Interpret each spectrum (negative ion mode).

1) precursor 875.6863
816.665 4
815.661 60
782.408 3
472.294 3
230.941 3
210.259 3
168.043 100 C4H11NO4P-
122.985 3
102.957 6
78.959 85 O3P-
61.988 5
Probably SM 42:1;O3, C47H95N2O7P, as [M+HCOO]-. It comes off at 20.3 min. CE 30.

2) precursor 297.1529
297.153 100 C16H25O3S- (precursor)
277.724 1
235.964 1
197.027 1 C9H9O3S-
183.011 10 C8H7O3S-
144.962 1
[M-H]- of C16H26O3S; probably C10-LAS, CCCCCCC(CCC)c1ccc(S(=O)(=O)O)cc1 or a near isomer. It comes off at 20.3 min. CE 30.
Candidates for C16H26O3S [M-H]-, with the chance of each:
  C10-LAS, CCCCCCC(CCC)c1ccc(S(=O)(=O)O)cc1: 35%
  4-decan-3-ylbenzenesulfonic acid, CCCCCCCC(CC)c1ccc(S(=O)(=O)O)cc1: 10%
  4-decan-5-ylbenzenesulfonic acid, CCCCCC(CCCC)c1ccc(S(=O)(=O)O)cc1: 3%
  4-decylbenzenesulfonic acid, CCCCCCCCCCc1ccc(S(=O)(=O)O)cc1: 3%
  none of these: 49%

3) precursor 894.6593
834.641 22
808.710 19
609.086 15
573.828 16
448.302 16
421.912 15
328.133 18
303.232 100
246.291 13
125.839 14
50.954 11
Probably PC O-42:5, C50H92NO7P, as [M+HCOO]-. It comes off at 20.4 min. CE 30.

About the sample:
MS platform: Thermo Q Exactive Orbitrap
Study design: Heart lipidomics of wild type and CHCHD10 S55L heterozygous knock-in mice fed a control or high fat diet from in utero until 75 days. The study tests how high fat diet alters the heart lipid profile in mutant versus wild type mice.
Preparation in this study: Heart tissue (15 mg) extracted with 90% isopropanol, dried, reconstituted in acetonitrile/isopropanol/water with Splash Lipidomix standards. C18 reversed-phase UHPLC, Q Exactive Orbitrap, data-dependent MS/MS, positive and negative mode in separate runs.
Sample metadata: run type: pooled QC; method: negative mode; material: Heart; chromatography: Reversed phase; Imtakt Cadenza CD-C18 (150 x 2.1mm, 3um)
Study: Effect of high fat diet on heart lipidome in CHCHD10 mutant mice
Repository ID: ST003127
